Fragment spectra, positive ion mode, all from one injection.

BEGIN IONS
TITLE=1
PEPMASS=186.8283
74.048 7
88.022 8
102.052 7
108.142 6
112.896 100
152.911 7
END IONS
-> Likely inorganic or metal-containing ion. A better scan would help confirm this. (p = 0.78). Eluted at 23.0 min. Collision energy 35.

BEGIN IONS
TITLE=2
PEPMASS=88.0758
60.045 100 C2H6NO+ (loss of C2H4)
62.044 9
68.974 8
70.938 8
88.076 57 C4H10NO+ precursor
END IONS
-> C4H10NO+; most likely C4H9NO as [M+H]+. No structure assigned. (p = 0.83). Eluted at 23.0 min. Collision energy 35.
Candidates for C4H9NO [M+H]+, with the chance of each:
  N-ethylacetamide, CCNC(C)=O, p=0.30
  Butyramide, CCCC(N)=O, p=0.07
  other, p=0.63

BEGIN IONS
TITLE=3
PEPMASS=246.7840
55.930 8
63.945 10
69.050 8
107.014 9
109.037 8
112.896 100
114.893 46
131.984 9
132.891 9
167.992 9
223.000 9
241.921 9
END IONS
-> Likely inorganic or metal-containing ion. A better scan would help confirm this. (p = 0.78). Eluted at 23.0 min. Collision energy 35.

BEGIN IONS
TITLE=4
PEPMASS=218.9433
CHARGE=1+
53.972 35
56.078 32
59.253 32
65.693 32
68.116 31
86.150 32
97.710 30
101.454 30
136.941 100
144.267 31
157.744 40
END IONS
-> Likely inorganic or metal-containing ion. A better scan would help confirm this. (p = 0.78). Eluted at 23.0 min. Collision energy 35.

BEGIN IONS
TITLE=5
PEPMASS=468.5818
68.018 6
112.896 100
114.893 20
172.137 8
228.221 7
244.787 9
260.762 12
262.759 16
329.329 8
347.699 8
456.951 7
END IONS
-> Likely inorganic or metal-containing ion. (p = 0.80). Eluted at 23.0 min. Collision energy 35.

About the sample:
Sample origin: Vibrio cholerae
MS platform: Thermo Fusion Orbitrap
Run details: strain: N16961 background; material: bacterial cells; method: hilic pos
Dataset: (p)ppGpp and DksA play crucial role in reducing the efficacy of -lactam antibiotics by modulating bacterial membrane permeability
